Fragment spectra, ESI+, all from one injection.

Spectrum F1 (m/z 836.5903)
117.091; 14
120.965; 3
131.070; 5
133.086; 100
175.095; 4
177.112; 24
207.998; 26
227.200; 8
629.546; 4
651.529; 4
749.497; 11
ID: Tentatively CCCCCCCCCCOCCOCCOCCOCCOCCOCCOCCOCCOCCOCCOCCOCCOCCOCCOCCO or a related isomer (C40H82O16, [M+NH4]+). Likely class: Organooxygen compounds. Confidence 0.53. RT 13.0 min.
Chance of each structure for C40H82O16 [M+NH4]+: 0.53 CCCCCCCCCCOCCOCCOCCOCCOCCOCCOCCOCCOCCOCCOCCOCCOCCOCCOCCO | 0.47 not listed
Assigned peaks: 227.200 C14H27O2+ | 177.112 C8H17O4+ | 175.095 C8H15O4+ | 133.086 C6H13O3+ | 131.070 C6H11O3+ | 117.091 C6H13O2+

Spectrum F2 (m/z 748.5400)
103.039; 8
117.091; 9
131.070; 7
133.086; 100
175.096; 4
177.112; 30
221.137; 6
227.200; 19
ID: Tentatively CCCCCCCCCCOCCOCCOCCOCCOCCOCCOCCOCCOCCOCCOCCOCCOCCO or a related isomer (C36H74O14, [M+NH4]+). Likely class: Organooxygen compounds. Confidence 0.64. RT 13.2 min.
Chance of each structure for C36H74O14 [M+NH4]+: 0.64 CCCCCCCCCCOCCOCCOCCOCCOCCOCCOCCOCCOCCOCCOCCOCCOCCO | 0.36 not listed
Assigned peaks: 227.200 C14H27O2+ | 221.137 C10H21O5+ | 177.112 C8H17O4+ | 133.086 C6H13O3+ | 131.070 C6H11O3+ | 117.091 C6H13O2+ | 103.039 C4H7O3+

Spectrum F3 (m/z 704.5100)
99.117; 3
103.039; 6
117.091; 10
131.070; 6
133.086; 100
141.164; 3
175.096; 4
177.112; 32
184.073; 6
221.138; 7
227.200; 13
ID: Tentatively CCCCCCCCCCOCCOCCOCCOCCOCCOCCOCCOCCOCCOCCOCCOCCO or a related isomer (C34H70O13, [M+NH4]+). Likely class: Organooxygen compounds. Confidence 0.54. RT 13.4 min.
Chance of each structure for C34H70O13 [M+NH4]+: 0.54 CCCCCCCCCCOCCOCCOCCOCCOCCOCCOCCOCCOCCOCCOCCOCCO | 0.46 not listed
Assigned peaks: 227.200 C14H27O2+ | 221.138 C10H21O5+ | 177.112 C8H17O4+ | 133.086 C6H13O3+ | 131.070 C6H11O3+ | 117.091 C6H13O2+ | 103.039 C4H7O3+

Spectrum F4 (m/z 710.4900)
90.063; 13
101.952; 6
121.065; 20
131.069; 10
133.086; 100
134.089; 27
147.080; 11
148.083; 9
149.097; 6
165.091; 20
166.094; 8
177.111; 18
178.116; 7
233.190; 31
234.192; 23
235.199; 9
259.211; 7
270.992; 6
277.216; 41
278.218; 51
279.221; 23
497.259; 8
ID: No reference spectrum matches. Formula: undetermined. Low-mass fragments fit 165.091 C10H13O2+, 133.086 C6H13O3+, 121.065 C8H9O+. RT 13.7 min.

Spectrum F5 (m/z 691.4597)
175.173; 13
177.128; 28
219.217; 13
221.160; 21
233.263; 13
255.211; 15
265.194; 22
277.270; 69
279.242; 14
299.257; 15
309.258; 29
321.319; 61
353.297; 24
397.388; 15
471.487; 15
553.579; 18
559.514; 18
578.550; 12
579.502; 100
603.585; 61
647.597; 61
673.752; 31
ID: Composition C36H67O12+; not identified further. This scan alone may not settle the call. Much of the strong signal is not assigned to this ion. RT 14.0 min.

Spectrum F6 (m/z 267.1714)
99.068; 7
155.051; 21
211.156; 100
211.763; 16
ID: Ion formula probably C12H28O4P+. Much of the strong signal is not assigned to this ion. RT 14.4 min.

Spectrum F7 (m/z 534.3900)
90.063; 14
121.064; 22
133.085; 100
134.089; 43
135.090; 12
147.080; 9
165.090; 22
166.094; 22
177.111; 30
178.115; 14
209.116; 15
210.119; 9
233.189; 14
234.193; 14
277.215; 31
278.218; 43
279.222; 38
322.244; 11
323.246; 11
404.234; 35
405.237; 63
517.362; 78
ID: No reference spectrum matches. Tentative formulas, best first: C30H52N3O5+ (72% of fragment height). Low-mass fragments fit 121.064 C8H9O+. RT 15.0 min.

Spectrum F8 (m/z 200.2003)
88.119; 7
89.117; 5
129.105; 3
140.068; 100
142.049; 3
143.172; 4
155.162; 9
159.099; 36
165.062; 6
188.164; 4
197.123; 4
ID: Ion formula probably C12H26NO+. Much of the strong signal is not assigned to this ion. RT 15.2 min.

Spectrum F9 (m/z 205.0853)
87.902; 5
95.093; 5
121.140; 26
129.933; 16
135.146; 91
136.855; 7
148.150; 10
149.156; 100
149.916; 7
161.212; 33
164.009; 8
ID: Composition C12H13O3+; not identified further. This scan alone may not settle the call. Much of the strong signal is not assigned to this ion. RT 15.7 min.

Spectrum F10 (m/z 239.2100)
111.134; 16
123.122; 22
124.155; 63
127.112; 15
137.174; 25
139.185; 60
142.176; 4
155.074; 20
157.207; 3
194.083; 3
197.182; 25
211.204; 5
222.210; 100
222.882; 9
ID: Composition C14H27N2O+; not identified further. This scan alone may not settle the call. Much of the strong signal is not assigned to this ion. RT 16.0 min.

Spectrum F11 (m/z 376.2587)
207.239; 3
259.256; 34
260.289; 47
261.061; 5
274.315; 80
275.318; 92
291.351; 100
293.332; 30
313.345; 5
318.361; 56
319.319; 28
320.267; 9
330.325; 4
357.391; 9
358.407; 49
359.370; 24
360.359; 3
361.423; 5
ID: Ion formula probably C21H34N3O3+. This scan alone may not settle the call. Much of the strong signal is not assigned to this ion. RT 16.6 min.

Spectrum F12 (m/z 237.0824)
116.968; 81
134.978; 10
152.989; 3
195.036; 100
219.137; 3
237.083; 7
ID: Reads as calcium adduct ion (CaC8H21O3S+). Confidence 0.93. RT 17.0 min.

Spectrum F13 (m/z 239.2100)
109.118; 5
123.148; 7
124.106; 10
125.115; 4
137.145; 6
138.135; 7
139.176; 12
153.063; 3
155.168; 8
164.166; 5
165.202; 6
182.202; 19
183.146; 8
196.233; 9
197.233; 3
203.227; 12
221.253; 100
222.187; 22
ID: Composition C14H27N2O+; not identified further. This scan alone may not settle the call. Much of the strong signal is not assigned to this ion. RT 17.1 min.

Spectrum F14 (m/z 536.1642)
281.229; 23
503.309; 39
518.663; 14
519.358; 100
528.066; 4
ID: Reads as siloxane background ion. This scan alone may not settle the call. Confidence 0.93. RT 17.2 min.

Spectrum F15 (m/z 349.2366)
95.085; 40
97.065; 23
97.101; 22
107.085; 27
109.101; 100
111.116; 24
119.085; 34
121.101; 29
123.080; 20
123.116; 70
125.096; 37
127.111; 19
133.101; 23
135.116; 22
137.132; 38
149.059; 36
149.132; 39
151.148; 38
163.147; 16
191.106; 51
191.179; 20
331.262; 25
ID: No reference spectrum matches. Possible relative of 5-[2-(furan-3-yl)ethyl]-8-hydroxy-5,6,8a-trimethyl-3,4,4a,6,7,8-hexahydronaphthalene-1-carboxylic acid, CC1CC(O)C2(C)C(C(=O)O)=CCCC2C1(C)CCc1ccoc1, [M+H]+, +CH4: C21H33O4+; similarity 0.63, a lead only. Tentative formulas, best first: C21H33O4+ (96% of fragment height). Top candidate: [M+H]+ of C21H32O4. Assuming C21H33O4+: fragment formulas: 191.179 C14H23+, 191.106 C12H15O2+, 163.147 C12H19+, 151.148 C11H19+, 149.132 C11H17+, 149.059 C9H9O2+, 137.132 C10H17+, 135.116 C10H15+, 133.101 C10H13+, 127.111 C8H15O+, 125.096 C8H13O+, 123.116 C9H15+, 123.080 C8H11O+, 121.101 C9H13+, 119.085 C9H11+, 111.116 C8H15+, 109.101 C8H13+, 107.085 C8H11+, 97.101 C7H13+, 97.065 C6H9O+, 95.085 C7H11+. RT 17.3 min.

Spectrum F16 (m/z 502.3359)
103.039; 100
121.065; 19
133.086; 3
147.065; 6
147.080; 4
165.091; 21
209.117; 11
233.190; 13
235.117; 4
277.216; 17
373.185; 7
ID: Tentatively CC(C)(C)CC(C)(C)c1ccc(OCCOCCOCCOCCOCCOCC(=O)O)cc1 (C26H44O8, [M+NH4]+). Likely class: Benzene and substituted derivatives. Confidence 0.68. RT 17.3 min.
Chance of each structure for C26H44O8 [M+NH4]+: 0.68 CC(C)(C)CC(C)(C)c1ccc(OCCOCCOCCOCCOCCOCC(=O)O)cc1 | 0.05 CCCCCC(C)(C)c1ccc(OCCOCCOCCOCCOCCOCC(=O)O)cc1 | 0.04 CCCCCCCCc1ccc(OCCOCCOCCOCCOCCOCC(=O)O)cc1 | 0.23 not listed
Assigned peaks: 373.185 C18H29O8+ | 277.216 C18H29O2+ | 235.117 C10H19O6+ | 233.190 C16H25O+ | 209.117 C12H17O3+ | 165.091 C10H13O2+ | 147.065 C6H11O4+ | 121.065 C8H9O+ | 103.039 C4H7O3+

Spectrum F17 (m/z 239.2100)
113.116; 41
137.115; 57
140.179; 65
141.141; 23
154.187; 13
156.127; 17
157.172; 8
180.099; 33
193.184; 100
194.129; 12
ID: Ion formula probably C14H27N2O+. This scan alone may not settle the call. Much of the strong signal is not assigned to this ion. RT 18.1 min.

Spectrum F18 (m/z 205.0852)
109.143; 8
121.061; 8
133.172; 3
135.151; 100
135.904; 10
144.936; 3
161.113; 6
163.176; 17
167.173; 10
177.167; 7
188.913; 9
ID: Composition C12H13O3+; not identified further. This scan alone may not settle the call. Much of the strong signal is not assigned to this ion. RT 18.8 min.

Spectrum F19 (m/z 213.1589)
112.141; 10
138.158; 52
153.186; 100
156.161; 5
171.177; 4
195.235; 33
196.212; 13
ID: Composition C11H21N2O2+; not identified further. This scan alone may not settle the call. Much of the strong signal is not assigned to this ion. RT 19.0 min.

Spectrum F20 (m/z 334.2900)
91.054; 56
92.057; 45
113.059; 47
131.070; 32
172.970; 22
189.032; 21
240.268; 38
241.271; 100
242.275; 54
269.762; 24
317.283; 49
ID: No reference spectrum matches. Formula: undetermined. Low-mass fragments fit 131.070 C6H11O3+, 91.054 C7H7+. RT 19.2 min.

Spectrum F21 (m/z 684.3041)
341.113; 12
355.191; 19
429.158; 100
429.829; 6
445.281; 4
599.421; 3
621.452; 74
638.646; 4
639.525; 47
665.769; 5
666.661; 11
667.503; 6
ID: Reads as siloxane background ion. This scan alone may not settle the call. Confidence 0.93. RT 19.3 min.

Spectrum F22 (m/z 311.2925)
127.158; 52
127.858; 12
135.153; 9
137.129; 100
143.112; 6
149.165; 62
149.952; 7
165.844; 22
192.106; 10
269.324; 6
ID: Ion formula probably C20H39O2+. This scan alone may not settle the call. Much of the strong signal is not assigned to this ion. RT 19.4 min.

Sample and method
Sample origin: Homo sapiens
Mass spectrometer: LTQ Orbitrap Velos
Method: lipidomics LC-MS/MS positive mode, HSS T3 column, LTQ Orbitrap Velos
Treatment: icMERS-CoV infection
Material: primary human airway epithelial cells
Time: 36 h
Title: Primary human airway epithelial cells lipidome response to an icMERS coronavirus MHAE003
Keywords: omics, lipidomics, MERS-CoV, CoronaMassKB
